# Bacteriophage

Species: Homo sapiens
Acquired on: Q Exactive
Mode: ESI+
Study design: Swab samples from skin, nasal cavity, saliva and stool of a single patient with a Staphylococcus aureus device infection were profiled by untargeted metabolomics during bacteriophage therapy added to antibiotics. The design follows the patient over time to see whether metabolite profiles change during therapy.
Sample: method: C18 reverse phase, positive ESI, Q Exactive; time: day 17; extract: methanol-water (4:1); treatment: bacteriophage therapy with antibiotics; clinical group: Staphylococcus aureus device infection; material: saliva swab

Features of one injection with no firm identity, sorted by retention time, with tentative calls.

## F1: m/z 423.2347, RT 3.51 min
vs 60-100%: 267.120 [C12H20NaO5+ (C9H16O2 lost)], 123.042 [C5H8NaO2+] | s 25-60%: 307.151 [C15H24NaO5+ (C6H12O2 lost)] | m 5-25%: 405.225 [C21H34NaO6+ (H2O lost)], 365.193 [C18H30NaO6+ (C3H6O lost)], 349.200, 293.842, 281.135 [C13H22NaO5+ (C8H14O2 lost)], 265.141 [C13H22NaO4+ (C8H14O3 lost)], 243.779, 223.094 [C10H16NaO4+], 207.100, 192.879, 180.990, 167.069, 166.058, 148.196, 142.160, 109.065 [C7H9O+], 107.085 [C8H11+], 99.044 [C5H7O2+], 90.113, 80.023
ID: Tentative composition C21H36NaO7+. Confidence 0.76.

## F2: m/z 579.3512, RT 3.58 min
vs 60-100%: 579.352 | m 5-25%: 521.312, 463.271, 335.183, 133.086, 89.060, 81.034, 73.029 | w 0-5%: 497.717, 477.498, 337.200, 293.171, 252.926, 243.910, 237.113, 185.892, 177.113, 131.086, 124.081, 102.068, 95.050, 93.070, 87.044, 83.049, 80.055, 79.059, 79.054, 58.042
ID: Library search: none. Formula: undetermined. By mass alone: 133.086 C6H13O3+, 95.050 C6H7O+, 93.070 C7H9+, 89.060 C4H9O2+, 87.044 C4H7O2+, 83.049 C5H7O+, 81.034 C5H5O+, 79.054 C6H7+, 73.029 C3H5O2+. Often a marker: 133.086 (polyethylene glycol unit), 89.060 (polyethylene glycol unit); isomers are possible.

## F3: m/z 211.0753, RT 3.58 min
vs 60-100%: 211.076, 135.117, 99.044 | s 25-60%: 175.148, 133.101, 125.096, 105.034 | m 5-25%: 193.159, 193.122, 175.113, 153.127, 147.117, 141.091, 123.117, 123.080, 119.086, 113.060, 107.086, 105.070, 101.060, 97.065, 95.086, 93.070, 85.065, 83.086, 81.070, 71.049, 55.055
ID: Ion formula C14H11O2+; adduct and structure open.

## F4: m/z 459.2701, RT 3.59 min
vs 60-100%: 154.123 [C9H16NO+] | s 25-60%: 416.265 [C21H38NO7+ (HNCO lost)] | m 5-25%: 441.259 [C22H37N2O7+ (H2O lost)], 398.254 [C21H36NO6+ (CH3NO2 lost)], 246.170 [C12H24NO4+], 245.139 [C12H21O5+], 228.160 [C12H22NO3+], 227.128 [C12H19O4+], 197.129 [C10H17N2O2+], 189.112 [C9H17O4+], 172.133 [C9H18NO2+], 137.096 [C9H13O+], 125.096 [C8H13O+], 109.101 [C8H13+], 97.102 [C7H13+], 56.050 [C3H6N+] | w 0-5%: 381.228, 271.166 [C13H23N2O4+ (C9H16O4 lost)], 215.140, 210.149, 180.102, 133.065, 123.044, 111.081, 107.086, 81.070, 69.070, 67.055
ID: Likely formula C22H38N2O8 ([M+H]+, ion C22H39N2O8+). Confidence 0.89.

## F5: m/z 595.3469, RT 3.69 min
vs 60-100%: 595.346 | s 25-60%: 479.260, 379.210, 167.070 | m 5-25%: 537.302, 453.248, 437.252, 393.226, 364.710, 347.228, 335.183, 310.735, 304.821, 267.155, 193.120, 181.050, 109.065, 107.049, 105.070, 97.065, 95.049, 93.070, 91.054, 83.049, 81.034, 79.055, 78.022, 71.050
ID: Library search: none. Formula: undetermined. By mass alone: 167.070 C9H11O3+, 109.065 C7H9O+, 107.049 C7H7O+, 105.070 C8H9+, 97.065 C6H9O+, 95.049 C6H7O+, 93.070 C7H9+, 91.054 C7H7+, 83.049 C5H7O+, 81.034 C5H5O+, 79.055 C6H7+. Often a marker: 91.054 (benzyl or tropylium); isomers are possible.

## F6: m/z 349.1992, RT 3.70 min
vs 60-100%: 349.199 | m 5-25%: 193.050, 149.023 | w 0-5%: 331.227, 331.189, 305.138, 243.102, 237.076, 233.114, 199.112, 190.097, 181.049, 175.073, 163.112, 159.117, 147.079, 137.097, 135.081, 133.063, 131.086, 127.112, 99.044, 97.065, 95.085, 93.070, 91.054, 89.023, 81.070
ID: Tentative composition C18H30NaO5+.

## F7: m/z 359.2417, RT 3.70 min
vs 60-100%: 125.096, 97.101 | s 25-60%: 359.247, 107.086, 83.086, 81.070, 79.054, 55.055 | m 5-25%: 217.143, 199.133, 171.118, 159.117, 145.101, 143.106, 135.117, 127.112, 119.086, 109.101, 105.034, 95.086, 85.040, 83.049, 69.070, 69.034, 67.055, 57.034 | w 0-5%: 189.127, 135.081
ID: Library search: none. Formula: undetermined. By mass alone: 159.117 C12H15+, 145.101 C11H13+, 143.106 C8H15O2+, 135.117 C10H15+, 127.112 C8H15O+, 125.096 C8H13O+, 119.086 C9H11+, 109.101 C8H13+, 107.086 C8H11+, 97.101 C7H13+, 95.086 C7H11+, 85.040 C3H5N2O+, 83.086 C6H11+, 83.049 C5H7O+, 81.070 C6H9+, 79.054 C6H7+, 69.070 C5H9+, 69.034 C4H5O+, 67.055 C5H7+, 57.034 C3H5O+, 55.055 C4H7+.

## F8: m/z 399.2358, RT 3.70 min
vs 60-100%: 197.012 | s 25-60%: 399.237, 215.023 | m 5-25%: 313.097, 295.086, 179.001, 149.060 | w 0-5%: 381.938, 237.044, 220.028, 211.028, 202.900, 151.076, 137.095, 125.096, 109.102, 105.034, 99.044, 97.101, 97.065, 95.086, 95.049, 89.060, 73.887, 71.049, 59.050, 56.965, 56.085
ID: Ion formula C19H36NaO7+; adduct and structure open. A better scan would help confirm this. Much of the strong signal is not assigned to this ion.

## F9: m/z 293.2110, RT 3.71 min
vs 60-100%: 251.107 | s 25-60%: 293.211 [C18H29O3+ precursor], 275.201 [C18H27O2+ (H2O lost)], 145.065 [C10H9O+ (C8H20O2 lost)] | m 5-25%: 275.164, 163.112 [C11H15O+ (C7H14O2 lost)], 151.112 [C10H15O+ (C8H14O2 lost)], 149.096 [C10H13O+ (C8H16O2 lost)], 146.073 [C10H10O+•], 145.101 [C11H13+ (C7H16O3 lost)], 133.101 [C10H13+ (C8H16O3 lost)], 127.112 [C8H15O+ (C10H14O2 lost)], 125.096 [C8H13O+ (C10H16O2 lost)], 123.080 [C8H11O+ (C10H18O2 lost)], 121.101 [C9H13+ (C9H16O3 lost)], 119.086 [C9H11+ (C9H18O3 lost)], 117.070 [C9H9+ (C9H20O3 lost)], 109.101 [C8H13+ (C10H16O3 lost)], 107.086 [C8H11+ (C10H18O3 lost)], 105.070 [C8H9+ (C10H20O3 lost)], 105.034 [C7H5O+ (C11H24O2 lost)], 99.081 [C6H11O+ (C12H18O2 lost)], 95.086 [C7H11+ (C11H18O3 lost)], 95.049 [C6H7O+ (C12H22O2 lost)], 93.070 [C7H9+], 91.054 [C7H7+], 81.070 [C6H9+], 71.049 [C4H7O+]
ID: Likely formula C18H28O3 ([M+H]+, ion C18H29O3+). Confidence 0.92.

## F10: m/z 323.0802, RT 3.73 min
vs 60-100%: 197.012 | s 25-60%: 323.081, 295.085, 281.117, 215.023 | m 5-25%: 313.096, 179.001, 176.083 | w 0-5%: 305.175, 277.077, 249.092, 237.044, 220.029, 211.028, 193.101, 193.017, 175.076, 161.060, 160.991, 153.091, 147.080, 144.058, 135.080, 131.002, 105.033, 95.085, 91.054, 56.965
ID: Likely metal adduct ion. Confidence 0.71.

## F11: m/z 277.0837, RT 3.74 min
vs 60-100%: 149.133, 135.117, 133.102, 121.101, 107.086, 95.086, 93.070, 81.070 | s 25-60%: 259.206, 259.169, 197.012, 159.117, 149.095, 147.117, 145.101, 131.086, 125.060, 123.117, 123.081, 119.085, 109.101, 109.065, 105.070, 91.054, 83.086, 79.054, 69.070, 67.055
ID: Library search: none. Formula candidates: C11H18O6P+, score 0.68. Top candidate: [M+H]+ of C11H17O6P. Under C11H18O6P+: assigned ions: 149.095 C10H13O+, 147.117 C11H15+, 145.101 C11H13+, 135.117 C10H15+, 133.102 C10H13+, 131.086 C10H11+, 125.060 C7H9O2+, 123.117 C9H15+, 123.081 C8H11O+, 121.101 C9H13+, 119.085 C9H11+, 109.101 C8H13+, 109.065 C7H9O+, 107.086 C8H11+, 105.070 C8H9+, 95.086 C7H11+, 93.070 C7H9+, 91.054 C7H7+, 83.086 C6H11+, 81.070 C6H9+, 79.054 C6H7+, 69.070 C5H9+, 67.055 C5H7+.

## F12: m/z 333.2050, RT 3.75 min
vs 60-100%: 333.204 [C20H29O4+ precursor] | m 5-25%: 315.195 [C20H27O3+ (H2O lost)], 275.163, 235.095, 189.128 [C13H17O+ (C7H12O3 lost)] | w 0-5%: 297.184, 191.108 [C12H15O2+ (C8H14O2 lost)], 171.117 [C13H15+ (C7H14O4 lost)], 163.112 [C11H15O+ (C9H14O3 lost)], 161.097 [C11H13O+ (C9H16O3 lost)], 158.015, 153.092, 149.096 [C10H13O+ (C10H16O3 lost)], 135.081 [C9H11O+ (C11H18O3 lost)], 125.060 [C7H9O2+], 123.080 [C8H11O+], 109.101 [C8H13+], 109.065 [C7H9O+], 107.085 [C8H11+], 105.070 [C8H9+], 105.034 [C7H5O+], 99.044 [C5H7O2+], 95.085 [C7H11+], 95.049 [C6H7O+], 93.070 [C7H9+], 81.070 [C6H9+], 81.034 [C5H5O+], 71.050 [C4H7O+]
ID: Tentative composition C20H29O4+. A better scan would help confirm this. Confidence 0.87.

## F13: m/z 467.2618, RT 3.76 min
vs 60-100%: 251.126 [C12H20NaO4+] | s 25-60%: 467.264 [C23H40NaO8+ precursor] | m 5-25%: 309.167 [C15H26NaO5+ (C8H14O3 lost)], 293.136 [C14H22NaO5+ (C9H18O3 lost)], 265.142 [C13H22NaO4+], 233.114 [C12H18NaO3+], 209.116 [C10H18NaO3+], 207.099 [C10H16NaO3+], 191.105 [C10H16NaO2+], 167.068 [C7H12NaO3+], 123.041 [C5H8NaO2+] | w 0-5%: 421.665, 406.670, 367.209 [C18H32NaO6+ (C5H8O2 lost)], 351.179 [C17H28NaO6+ (C6H12O2 lost)], 249.147 [C13H22NaO3+], 239.726, 211.001, 161.800, 133.102 [C10H13+], 119.086 [C9H11+], 107.086 [C8H11+], 87.029, 83.049 [C5H7O+], 80.024, 59.049 [C3H7O+], 57.889
ID: Tentative composition C23H40NaO8+. Confidence 0.70.

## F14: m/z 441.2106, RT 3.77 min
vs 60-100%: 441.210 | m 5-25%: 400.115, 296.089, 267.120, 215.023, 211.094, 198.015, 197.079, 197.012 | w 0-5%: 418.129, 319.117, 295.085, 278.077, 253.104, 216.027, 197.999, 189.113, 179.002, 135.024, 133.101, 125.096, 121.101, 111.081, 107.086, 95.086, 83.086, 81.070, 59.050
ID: Tentative composition C20H34NaO9+.

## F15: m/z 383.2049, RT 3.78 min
vs 60-100%: 383.206 [C18H32NaO7+ precursor], 125.096 [C8H13O+], 83.086 [C6H11+] | s 25-60%: 279.107, 221.066 [C8H13O7+ (C10H19Na lost)], 189.112 [C9H17O4+ (C9H15NaO3 lost)], 175.097 [C8H15O4+], 163.076 [C10H11O2+], 111.080 [C7H11O+], 105.034 [C7H5O+], 97.101 [C7H13+], 59.050 [C3H7O+] | m 5-25%: 261.097 [C11H17O7+ (C7H15Na lost)], 245.138 [C12H21O5+ (C6H11NaO2 lost)], 239.077, 231.123 [C11H19O5+ (C7H13NaO2 lost)], 227.127, 213.112 [C11H17O4+ (C7H15NaO3 lost)], 199.045, 157.086 [C8H13O3+], 153.091 [C9H13O2+], 139.075 [C8H11O2+], 107.086 [C8H11+], 95.086 [C7H11+], 93.070 [C7H9+], 81.070 [C6H9+], 67.055 [C5H7+], 55.055 [C4H7+]
ID: Tentative composition C18H32NaO7+. This spectrum alone may not be enough to confirm it. Confidence 0.51.
Structure candidates for C18H32O7 [M+Na]+, most likely first: Tributyl citrate, CCCCOC(=O)CC(O)(CC(=O)OCCCC)C(=O)OCCCC (0.26) | tris(2-methylpropyl) 2-hydroxypropane-1,2,3-tricarboxylate, CC(C)COC(=O)CC(O)(CC(=O)OCC(C)C)C(=O)OCC(C)C (0.04) | dibutyl 2-(1-butylperoxyethenyl)-2-hydroxybutanedioate, C=C(OOCCCC)C(O)(CC(=O)OCCCC)C(=O)OCCCC (0.04) | other (0.66)

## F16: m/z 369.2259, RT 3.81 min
vs 60-100%: 369.231, 125.096 | s 25-60%: 189.112, 97.101 | m 5-25%: 351.181, 333.174, 295.190, 287.118, 277.180, 269.107, 247.085, 229.075, 227.127, 171.102, 153.091, 143.107, 135.080, 109.101, 107.086, 93.070, 83.086, 81.070, 79.054, 69.070, 67.055, 55.055 | w 0-5%: 251.096, 111.081
ID: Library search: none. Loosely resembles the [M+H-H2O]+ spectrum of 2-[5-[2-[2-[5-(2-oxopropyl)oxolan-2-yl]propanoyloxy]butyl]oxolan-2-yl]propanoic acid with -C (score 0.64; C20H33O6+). Formula: undetermined. By mass alone: 171.102 C9H15O3+, 153.091 C9H13O2+, 143.107 C8H15O2+, 135.080 C9H11O+, 125.096 C8H13O+, 111.081 C7H11O+, 109.101 C8H13+, 107.086 C8H11+, 97.101 C7H13+, 93.070 C7H9+, 83.086 C6H11+, 81.070 C6H9+, 79.054 C6H7+, 69.070 C5H9+, 67.055 C5H7+, 55.055 C4H7+.

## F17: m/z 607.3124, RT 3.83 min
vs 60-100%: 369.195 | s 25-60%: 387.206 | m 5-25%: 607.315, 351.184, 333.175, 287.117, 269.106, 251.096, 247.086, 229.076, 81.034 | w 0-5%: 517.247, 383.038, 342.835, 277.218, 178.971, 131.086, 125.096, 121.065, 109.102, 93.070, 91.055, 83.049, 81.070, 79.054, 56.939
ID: Ion formula C33H43N4O7+; adduct and structure open. A better scan would help confirm this.

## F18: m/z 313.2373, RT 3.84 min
vs 60-100%: 295.133 | s 25-60%: 277.216 [C18H29O2+ (2 H2O lost)], 109.101 [C8H13+] | m 5-25%: 295.226 [C18H31O3+ (H2O lost)], 241.086, 225.055, 173.117 [C9H17O3+ (C9H16O lost)], 145.101 [C11H13+ (C7H20O4 lost)], 139.112 [C9H15O+ (C9H18O3 lost)], 137.096 [C9H13O+ (C9H20O3 lost)], 135.117 [C10H15+ (C8H18O4 lost)], 125.096 [C8H13O+ (C10H20O3 lost)], 123.080 [C8H11O+ (C10H22O3 lost)], 121.101 [C9H13+ (C9H20O4 lost)], 119.086 [C9H11+ (C9H22O4 lost)], 111.081 [C7H11O+], 107.086 [C8H11+], 105.034 [C7H5O+], 97.101 [C7H13+], 97.065 [C6H9O+], 95.086 [C7H11+], 93.070 [C7H9+], 83.086 [C6H11+], 81.070 [C6H9+], 79.054 [C6H7+], 69.070 [C5H9+], 67.055 [C5H7+], 55.055 [C4H7+]
ID: Ion formula C18H33O4+; adduct and structure open. Confidence 0.99.

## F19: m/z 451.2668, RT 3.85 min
vs 60-100%: 451.268 [C23H40NaO7+ precursor] | s 25-60%: 235.095 [C11H16NaO4+] | m 5-25%: 433.257 [C23H38NaO6+ (H2O lost)], 393.229, 335.184, 309.167 [C15H26NaO5+ (C8H14O2 lost)], 293.136 [C14H22NaO5+ (C9H18O2 lost)], 251.127 | w 0-5%: 349.202, 333.207, 306.145, 291.158, 277.105 [C13H18NaO5+ (C10H22O2 lost)], 255.102, 249.146 [C13H22NaO3+], 219.102 [C13H15O3+], 209.118 [C12H17O3+], 195.099 [C9H16NaO3+], 193.869, 125.965, 125.096 [C8H13O+], 111.081 [C7H11O+], 109.026 [C4H6NaO2+], 107.049 [C7H7O+], 95.049 [C6H7O+], 93.070 [C7H9+], 83.049 [C5H7O+], 71.049 [C4H7O+]
ID: Tentative composition C23H40NaO7+. Confidence 0.75.
